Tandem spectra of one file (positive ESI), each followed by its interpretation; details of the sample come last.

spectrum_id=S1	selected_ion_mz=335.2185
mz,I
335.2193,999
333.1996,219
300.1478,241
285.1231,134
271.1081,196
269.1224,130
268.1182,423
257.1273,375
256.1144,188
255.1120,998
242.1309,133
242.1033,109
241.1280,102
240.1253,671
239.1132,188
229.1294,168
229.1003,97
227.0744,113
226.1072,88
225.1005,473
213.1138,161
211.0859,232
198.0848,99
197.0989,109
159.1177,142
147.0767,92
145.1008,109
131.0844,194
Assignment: Tentative composition C18H32NaO4+. This ion alone may not settle the call. Much of the strong signal is not assigned to this ion. RT 4.9 min.

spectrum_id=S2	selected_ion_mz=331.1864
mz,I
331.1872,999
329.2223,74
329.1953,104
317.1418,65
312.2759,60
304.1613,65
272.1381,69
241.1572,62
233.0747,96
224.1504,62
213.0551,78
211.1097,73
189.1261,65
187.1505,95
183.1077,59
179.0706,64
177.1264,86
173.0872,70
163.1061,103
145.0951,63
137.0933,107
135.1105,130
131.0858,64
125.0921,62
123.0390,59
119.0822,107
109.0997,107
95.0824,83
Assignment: Tentative composition C18H28NaO4+. A better scan would help confirm this. RT 5.4 min.

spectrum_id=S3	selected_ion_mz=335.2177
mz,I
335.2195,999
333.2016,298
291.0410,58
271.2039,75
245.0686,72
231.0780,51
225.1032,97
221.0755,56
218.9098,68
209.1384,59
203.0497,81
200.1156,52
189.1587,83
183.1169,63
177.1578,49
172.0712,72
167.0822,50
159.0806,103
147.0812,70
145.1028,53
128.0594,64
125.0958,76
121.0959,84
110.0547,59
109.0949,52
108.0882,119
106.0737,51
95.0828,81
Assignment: Tentative composition C18H32NaO4+. A better scan would help confirm this. RT 5.2 min.

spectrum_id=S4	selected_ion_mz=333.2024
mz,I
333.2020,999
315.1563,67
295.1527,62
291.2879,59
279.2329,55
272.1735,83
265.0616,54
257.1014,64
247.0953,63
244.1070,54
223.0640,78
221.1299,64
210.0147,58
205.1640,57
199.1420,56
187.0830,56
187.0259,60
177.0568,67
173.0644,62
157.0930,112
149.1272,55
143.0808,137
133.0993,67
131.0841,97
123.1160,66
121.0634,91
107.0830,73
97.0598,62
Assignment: Tentative composition C18H30NaO4+. This ion alone may not settle the call. RT 5.7 min.

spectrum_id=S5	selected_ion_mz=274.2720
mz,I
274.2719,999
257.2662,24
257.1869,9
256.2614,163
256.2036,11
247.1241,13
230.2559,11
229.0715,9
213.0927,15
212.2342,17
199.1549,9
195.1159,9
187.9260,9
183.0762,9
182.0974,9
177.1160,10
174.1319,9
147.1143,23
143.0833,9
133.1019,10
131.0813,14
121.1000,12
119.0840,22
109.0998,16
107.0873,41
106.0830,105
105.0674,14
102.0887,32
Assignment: Neutral losses: H2O to 256.2614. Formula: undetermined. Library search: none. RT 4.9 min.

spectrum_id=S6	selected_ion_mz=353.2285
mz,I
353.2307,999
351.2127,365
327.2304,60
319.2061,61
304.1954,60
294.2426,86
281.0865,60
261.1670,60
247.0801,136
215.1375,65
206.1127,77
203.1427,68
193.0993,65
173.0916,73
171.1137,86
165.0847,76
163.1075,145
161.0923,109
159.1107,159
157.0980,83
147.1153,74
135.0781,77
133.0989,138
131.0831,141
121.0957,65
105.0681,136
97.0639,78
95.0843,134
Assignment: Low-mass fragments fit 163.1075 C6H15N2O3+. Formula: undetermined. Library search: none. RT 4.4 min.

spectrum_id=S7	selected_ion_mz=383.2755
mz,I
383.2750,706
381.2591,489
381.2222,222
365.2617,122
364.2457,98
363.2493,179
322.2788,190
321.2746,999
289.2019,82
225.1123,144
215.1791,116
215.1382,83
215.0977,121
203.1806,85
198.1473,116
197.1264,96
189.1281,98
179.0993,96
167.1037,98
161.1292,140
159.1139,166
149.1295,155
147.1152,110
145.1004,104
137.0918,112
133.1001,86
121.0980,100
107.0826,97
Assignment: Tentative composition C20H40NaO5+. This ion alone may not settle the call. RT 4.6 min.

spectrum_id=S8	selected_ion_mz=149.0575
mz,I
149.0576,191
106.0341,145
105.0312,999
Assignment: Tentative composition C7H10NaO2+. A better scan would help confirm this. (p = 0.90). RT 5.6 min.
Peaks:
- 149.0576 C7H10NaO2+ (precursor)
- 105.0312 C5H6NaO+ (C2H4O lost)

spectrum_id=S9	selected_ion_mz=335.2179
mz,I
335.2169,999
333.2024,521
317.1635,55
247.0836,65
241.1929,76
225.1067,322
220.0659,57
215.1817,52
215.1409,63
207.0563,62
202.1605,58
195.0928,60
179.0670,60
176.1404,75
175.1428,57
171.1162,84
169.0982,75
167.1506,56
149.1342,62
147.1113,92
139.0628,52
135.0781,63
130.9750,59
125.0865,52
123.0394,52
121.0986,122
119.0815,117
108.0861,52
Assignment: Low-mass fragments fit 119.0815 C4H11N2O2+. Formula: undetermined. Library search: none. RT 5.3 min.

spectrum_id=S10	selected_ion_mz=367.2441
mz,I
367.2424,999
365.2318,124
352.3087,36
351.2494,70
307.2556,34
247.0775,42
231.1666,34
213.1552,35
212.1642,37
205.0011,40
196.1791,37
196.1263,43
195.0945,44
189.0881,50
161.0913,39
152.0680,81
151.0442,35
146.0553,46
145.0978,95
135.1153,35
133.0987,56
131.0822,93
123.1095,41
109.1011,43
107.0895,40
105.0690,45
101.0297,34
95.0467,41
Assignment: Low-mass fragments fit 161.0913 C6H13N2O3+, 109.1011 C8H13+, 105.0690 C8H9+. Formula: undetermined. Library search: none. RT 5.0 min.

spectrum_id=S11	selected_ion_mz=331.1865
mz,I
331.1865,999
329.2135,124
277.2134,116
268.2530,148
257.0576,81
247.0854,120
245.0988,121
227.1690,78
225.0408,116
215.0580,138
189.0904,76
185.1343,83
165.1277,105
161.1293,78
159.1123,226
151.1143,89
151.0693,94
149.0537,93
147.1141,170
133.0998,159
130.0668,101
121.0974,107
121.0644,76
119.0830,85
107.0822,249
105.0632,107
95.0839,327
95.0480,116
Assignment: Tentative composition C18H28NaO4+. A better scan would help confirm this. RT 5.5 min.

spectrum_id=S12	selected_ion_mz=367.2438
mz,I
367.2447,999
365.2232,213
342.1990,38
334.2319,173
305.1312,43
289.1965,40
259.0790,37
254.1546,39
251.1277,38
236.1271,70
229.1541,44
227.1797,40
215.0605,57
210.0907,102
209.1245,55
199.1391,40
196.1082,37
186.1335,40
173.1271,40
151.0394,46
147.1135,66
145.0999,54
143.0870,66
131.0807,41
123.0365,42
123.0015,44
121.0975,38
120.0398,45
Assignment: Neutral losses: C6H6 to 289.1965. Low-mass fragments fit 131.0807 C5H11N2O2+. Formula: undetermined. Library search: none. RT 4.8 min.

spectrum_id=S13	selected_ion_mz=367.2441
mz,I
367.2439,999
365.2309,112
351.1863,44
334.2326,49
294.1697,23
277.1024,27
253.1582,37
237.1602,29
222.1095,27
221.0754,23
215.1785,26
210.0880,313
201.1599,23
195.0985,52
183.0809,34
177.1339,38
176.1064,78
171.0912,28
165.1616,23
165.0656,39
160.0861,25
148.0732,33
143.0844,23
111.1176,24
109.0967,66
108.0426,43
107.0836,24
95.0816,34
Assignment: Low-mass fragments fit 160.0861 C9H10N3+. Formula: undetermined. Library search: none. RT 4.9 min.

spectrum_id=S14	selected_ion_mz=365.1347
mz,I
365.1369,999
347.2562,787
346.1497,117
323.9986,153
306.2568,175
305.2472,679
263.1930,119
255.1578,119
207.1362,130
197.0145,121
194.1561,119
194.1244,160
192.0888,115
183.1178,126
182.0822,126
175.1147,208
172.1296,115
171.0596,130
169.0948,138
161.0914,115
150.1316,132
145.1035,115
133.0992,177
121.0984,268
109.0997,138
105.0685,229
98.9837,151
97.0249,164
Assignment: Tentative composition C20H22NaO5+. A better scan would help confirm this. RT 6.1 min.

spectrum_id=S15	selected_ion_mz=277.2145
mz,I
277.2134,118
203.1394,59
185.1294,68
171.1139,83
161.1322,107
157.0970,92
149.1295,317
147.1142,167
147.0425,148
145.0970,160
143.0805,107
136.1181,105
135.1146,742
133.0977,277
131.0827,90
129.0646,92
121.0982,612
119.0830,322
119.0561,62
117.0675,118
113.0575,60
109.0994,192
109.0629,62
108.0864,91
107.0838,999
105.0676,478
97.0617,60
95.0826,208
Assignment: Tentative composition C18H29O2+. A better scan would help confirm this. Much of the strong signal is not assigned to this ion. RT 5.7 min.

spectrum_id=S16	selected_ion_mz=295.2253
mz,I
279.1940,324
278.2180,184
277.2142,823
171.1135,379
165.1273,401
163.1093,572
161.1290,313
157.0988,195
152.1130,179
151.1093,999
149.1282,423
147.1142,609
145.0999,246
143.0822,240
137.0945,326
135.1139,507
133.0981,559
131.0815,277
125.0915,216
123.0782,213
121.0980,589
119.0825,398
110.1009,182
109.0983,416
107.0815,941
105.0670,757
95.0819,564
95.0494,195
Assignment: Ion formula C18H31O3+; adduct and structure open. A better scan would help confirm this. Much of the strong signal is not assigned to this ion. RT 5.5 min.

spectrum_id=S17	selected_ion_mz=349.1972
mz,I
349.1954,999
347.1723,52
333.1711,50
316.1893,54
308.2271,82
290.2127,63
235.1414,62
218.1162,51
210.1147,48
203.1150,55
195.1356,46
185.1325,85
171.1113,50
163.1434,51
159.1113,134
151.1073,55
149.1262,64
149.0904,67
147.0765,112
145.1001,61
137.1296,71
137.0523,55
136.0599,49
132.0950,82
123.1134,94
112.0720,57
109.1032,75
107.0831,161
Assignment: Low-mass fragments fit 163.1434 C7H19N2O2+, 151.1073 C5H15N2O3+, 147.0765 C5H11N2O3+. Formula: undetermined. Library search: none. RT 4.5 min.

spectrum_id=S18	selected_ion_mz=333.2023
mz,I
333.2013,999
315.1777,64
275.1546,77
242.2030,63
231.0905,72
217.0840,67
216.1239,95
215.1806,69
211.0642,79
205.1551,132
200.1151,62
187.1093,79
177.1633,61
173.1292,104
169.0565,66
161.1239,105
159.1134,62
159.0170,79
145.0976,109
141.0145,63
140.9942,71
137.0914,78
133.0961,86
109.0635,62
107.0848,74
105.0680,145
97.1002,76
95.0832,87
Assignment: Tentative composition C18H30NaO4+. A better scan would help confirm this. RT 5.2 min.

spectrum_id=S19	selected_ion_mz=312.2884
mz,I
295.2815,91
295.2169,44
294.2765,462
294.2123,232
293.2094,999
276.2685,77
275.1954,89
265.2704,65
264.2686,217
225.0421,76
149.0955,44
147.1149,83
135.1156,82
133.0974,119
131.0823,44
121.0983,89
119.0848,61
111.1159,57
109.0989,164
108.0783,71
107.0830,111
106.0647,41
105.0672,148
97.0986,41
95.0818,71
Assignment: Ion formula C19H38NO2+; adduct and structure open. Much of the strong signal is not assigned to this ion. RT 5.7 min.

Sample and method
Species: Atta texana
Instrument: maXis
Extract: dichloromethane-methanol (2:1)
Setting: fungus garden layer A
Method: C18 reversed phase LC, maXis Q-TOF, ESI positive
Material: fungus garden
Data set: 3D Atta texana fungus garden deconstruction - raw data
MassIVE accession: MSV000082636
